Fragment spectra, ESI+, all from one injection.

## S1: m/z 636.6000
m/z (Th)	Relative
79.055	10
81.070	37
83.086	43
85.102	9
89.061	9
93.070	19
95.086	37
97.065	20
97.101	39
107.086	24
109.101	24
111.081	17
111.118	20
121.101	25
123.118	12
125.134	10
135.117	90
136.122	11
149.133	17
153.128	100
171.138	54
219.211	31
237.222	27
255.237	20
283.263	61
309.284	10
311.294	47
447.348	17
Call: By mass alone: 149.133 C11H17+, 125.134 C9H17+, 123.118 C9H15+, 111.118 C8H15+, 97.101 C7H13+, 89.061 C4H9O2+, 85.102 C6H13+, 83.086 C6H11+, 79.055 C6H7+. Formula candidates: C40H78NO4+, score 0.17. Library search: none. Eluted at 8.5 min.

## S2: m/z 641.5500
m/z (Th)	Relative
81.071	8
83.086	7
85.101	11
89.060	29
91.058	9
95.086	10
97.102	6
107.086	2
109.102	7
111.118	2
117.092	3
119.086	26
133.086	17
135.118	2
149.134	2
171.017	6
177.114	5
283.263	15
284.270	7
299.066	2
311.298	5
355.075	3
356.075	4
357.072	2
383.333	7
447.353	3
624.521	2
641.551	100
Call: By mass alone: 149.134 C11H17+, 135.118 C10H15+, 111.118 C8H15+, 109.102 C8H13+, 107.086 C8H11+, 97.102 C7H13+, 89.060 C4H9O2+, 85.101 C6H13+, 83.086 C6H11+, 81.071 C6H9+. Possible markers: 89.060 (polyethylene glycol unit). No formula scored well. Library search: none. Eluted at 8.6 min.

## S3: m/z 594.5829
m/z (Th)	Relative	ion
81.070	47	C6H9+
83.086	29	C6H11+
85.101	29	C6H13+
89.060	100
95.086	58	C7H11+
97.101	29	C7H13+
109.101	37	C8H13+
111.117	18	C8H15+
121.101	28	C9H13+
123.117	17	C9H15+
133.086	56
135.117	27	C10H15+
147.117	31	C11H15+
177.115	19
235.210	21
236.237	33	C16H30N+
264.268	27	C18H34N+
279.232	37	C18H31O2+
282.279	33	C18H36NO+
283.267	37
292.300	16	C20H38N+
300.289	38	C18H38NO2+
310.315	34
338.342	21	C22H44NO+
340.358	49	C22H46NO+
447.348	18
579.485	21
594.583	38	C38H76NO3+ precursor
Call: Tentative composition C38H76NO3+. This spectrum alone may not be enough to confirm it. Eluted at 8.6 min.

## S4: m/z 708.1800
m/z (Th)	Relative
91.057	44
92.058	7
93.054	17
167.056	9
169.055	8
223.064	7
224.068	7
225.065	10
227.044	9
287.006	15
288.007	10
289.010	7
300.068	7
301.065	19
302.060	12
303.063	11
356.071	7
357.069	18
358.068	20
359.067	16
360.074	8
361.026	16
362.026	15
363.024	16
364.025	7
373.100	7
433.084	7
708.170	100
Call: By mass alone: 93.054 C3H9O3+. No formula scored well. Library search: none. Eluted at 8.6 min.

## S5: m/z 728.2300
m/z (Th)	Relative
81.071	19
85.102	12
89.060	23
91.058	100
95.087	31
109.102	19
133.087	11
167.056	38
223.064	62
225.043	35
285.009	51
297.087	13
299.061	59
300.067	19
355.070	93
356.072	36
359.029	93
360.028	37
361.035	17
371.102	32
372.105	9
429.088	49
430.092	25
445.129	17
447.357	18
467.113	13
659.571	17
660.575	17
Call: Reads as siloxane background ion. Eluted at 8.6 min.

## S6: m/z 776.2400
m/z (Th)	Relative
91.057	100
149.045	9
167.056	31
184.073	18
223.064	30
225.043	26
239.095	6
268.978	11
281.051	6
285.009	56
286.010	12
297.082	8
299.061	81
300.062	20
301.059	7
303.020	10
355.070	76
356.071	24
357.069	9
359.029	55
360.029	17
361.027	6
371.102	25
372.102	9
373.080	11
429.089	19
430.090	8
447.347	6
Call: Reads as siloxane background ion. Eluted at 8.6 min.

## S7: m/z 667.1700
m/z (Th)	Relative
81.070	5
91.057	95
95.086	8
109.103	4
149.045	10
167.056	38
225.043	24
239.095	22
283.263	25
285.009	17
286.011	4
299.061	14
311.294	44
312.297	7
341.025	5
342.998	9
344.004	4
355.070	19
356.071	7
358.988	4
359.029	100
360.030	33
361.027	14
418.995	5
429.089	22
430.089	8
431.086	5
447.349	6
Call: Reads as siloxane background ion. Eluted at 8.6 min.

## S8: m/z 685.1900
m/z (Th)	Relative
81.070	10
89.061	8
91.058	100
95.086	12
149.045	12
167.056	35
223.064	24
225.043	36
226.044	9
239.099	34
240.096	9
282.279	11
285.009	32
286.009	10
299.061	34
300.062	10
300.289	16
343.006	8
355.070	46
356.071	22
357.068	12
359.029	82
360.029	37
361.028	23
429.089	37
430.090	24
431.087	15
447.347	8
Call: By mass alone: 89.061 C4H9O2+, 81.070 C6H9+. No formula scored well. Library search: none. Eluted at 8.6 min.

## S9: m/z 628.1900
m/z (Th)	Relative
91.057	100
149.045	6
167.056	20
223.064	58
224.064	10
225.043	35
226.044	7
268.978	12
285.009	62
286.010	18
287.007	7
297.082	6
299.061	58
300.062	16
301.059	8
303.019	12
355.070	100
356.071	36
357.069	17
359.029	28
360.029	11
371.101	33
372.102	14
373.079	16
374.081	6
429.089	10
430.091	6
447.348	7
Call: Reads as siloxane background ion. Eluted at 8.6 min.

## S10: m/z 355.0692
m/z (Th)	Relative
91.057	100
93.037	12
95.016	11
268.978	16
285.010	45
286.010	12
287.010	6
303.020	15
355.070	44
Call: Reads as siloxane background ion. Eluted at 8.6 min.

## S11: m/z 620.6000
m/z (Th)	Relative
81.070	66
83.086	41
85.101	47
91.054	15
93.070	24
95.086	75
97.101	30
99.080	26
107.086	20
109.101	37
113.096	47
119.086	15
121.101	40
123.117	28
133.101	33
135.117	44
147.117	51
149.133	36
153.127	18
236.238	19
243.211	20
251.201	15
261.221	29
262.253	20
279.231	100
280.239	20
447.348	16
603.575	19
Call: Neutral losses: NH3 to 603.575. Formula candidates: C40H78NO3+, score 0.82. Under C40H78NO3+: fragment formulas: 603.575 C40H75O3+, 279.231 C18H31O2+, 262.253 C18H32N+, 261.221 C18H29O+, 251.201 C16H27O2+, 243.211 C18H27+, 236.238 C16H30N+, 153.127 C10H17O+, 149.133 C11H17+, 147.117 C11H15+, 135.117 C10H15+, 133.101 C10H13+, 123.117 C9H15+, 121.101 C9H13+, 119.086 C9H11+, 113.096 C7H13O+, 109.101 C8H13+, 107.086 C8H11+, 99.080 C6H11O+, 97.101 C7H13+, 95.086 C7H11+, 93.070 C7H9+, 91.054 C7H7+, 85.101 C6H13+, 83.086 C6H11+, 81.070 C6H9+. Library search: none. Eluted at 8.6 min.

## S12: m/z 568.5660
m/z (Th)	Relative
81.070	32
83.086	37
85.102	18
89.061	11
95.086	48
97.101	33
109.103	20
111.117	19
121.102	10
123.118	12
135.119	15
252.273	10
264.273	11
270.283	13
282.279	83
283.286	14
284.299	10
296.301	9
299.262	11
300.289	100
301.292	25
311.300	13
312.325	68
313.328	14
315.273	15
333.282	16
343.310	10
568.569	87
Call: Formula candidates: C36H74NO3+, score 0.73. The first would be C36H73NO3 as [M+H]+. Under C36H74NO3+: fragments: 312.325 C20H42NO+, 300.289 C18H38NO2+, 282.279 C18H36NO+, 135.119 C10H15+, 123.118 C9H15+, 121.102 C9H13+, 111.117 C8H15+, 109.103 C8H13+, 97.101 C7H13+, 95.086 C7H11+, 85.102 C6H13+, 83.086 C6H11+, 81.070 C6H9+. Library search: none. Eluted at 8.7 min.

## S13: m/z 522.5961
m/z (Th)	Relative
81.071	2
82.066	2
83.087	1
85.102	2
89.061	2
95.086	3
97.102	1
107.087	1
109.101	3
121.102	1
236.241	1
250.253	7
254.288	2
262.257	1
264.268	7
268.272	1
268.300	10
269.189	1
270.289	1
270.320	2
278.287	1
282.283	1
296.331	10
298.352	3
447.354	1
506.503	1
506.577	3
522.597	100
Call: Composition C36H76N+; not identified further. Eluted at 8.7 min.

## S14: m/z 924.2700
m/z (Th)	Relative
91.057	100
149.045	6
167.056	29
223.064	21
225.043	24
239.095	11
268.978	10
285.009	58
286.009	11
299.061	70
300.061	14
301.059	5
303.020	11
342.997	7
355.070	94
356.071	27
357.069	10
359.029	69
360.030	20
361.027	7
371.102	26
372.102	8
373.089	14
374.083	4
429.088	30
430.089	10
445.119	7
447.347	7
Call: Reads as siloxane background ion. Eluted at 8.7 min.

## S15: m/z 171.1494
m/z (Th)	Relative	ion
83.061	4	C4H7N2+ (loss of C5H12O)
83.086	8	C6H11+ (loss of C3H8N2O)
89.071	65	C3H9N2O+ (loss of C6H10)
91.029	5
98.071	5
111.093	3	C6H11N2+ (loss of C3H8O)
124.087	5
126.103	7
130.063	3
132.056	6
171.149	100	C9H19N2O+ precursor
Call: Tentative composition C9H19N2O+. Eluted at 8.7 min.

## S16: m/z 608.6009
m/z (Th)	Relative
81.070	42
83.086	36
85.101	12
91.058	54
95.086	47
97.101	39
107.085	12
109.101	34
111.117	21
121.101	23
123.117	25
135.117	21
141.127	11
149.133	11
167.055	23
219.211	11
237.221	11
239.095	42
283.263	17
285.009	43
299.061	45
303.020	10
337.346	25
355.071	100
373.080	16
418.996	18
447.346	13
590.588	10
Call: Neutral losses: H2O to 590.588. By mass alone: 111.117 C8H15+, 97.101 C7H13+, 85.101 C6H13+, 83.086 C6H11+. No formula scored well. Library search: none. Eluted at 8.7 min.

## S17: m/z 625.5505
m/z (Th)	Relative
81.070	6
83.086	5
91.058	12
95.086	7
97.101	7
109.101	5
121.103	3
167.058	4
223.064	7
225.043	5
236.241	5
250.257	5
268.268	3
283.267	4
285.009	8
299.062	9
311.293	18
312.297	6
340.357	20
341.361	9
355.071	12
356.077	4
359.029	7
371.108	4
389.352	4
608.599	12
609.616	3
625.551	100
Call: By mass alone: 121.103 C9H13+, 97.101 C7H13+, 83.086 C6H11+. No formula scored well. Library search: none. Eluted at 8.7 min.

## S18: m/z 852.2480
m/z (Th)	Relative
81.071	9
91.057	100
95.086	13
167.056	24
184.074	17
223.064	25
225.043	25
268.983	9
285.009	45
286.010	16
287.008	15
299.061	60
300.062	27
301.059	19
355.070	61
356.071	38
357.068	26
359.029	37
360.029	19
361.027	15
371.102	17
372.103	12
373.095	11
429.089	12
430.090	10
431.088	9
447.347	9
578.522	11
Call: Reads as siloxane background ion. Eluted at 8.8 min.

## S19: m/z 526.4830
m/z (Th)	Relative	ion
81.070	75	C6H9+
83.087	32	C6H11+
85.102	37	C6H13+
89.061	37
93.071	40	C7H9+
95.086	94	C7H11+
97.102	38	C7H13+
107.087	17	C8H11+
109.102	47	C8H13+
121.103	56	C9H13+
123.118	16	C9H15+
149.134	17	C11H17+
236.242	38
241.220	40
254.248	79	C16H32NO+
264.272	34
268.269	33
268.303	27	C18H38N+
269.252	41
272.258	100	C16H34NO2+
282.283	51
286.273	64	C17H36NO2+
298.280	32
300.289	90	C18H38NO2+
508.421	24
508.480	76
509.419	17
509.486	16
Call: Tentative composition C32H64NO4+. This scan alone may not settle the call. Eluted at 8.8 min.

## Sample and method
MS platform: Q Exactive
Sample: run type: blank
Project: hair follicles propimycin detection
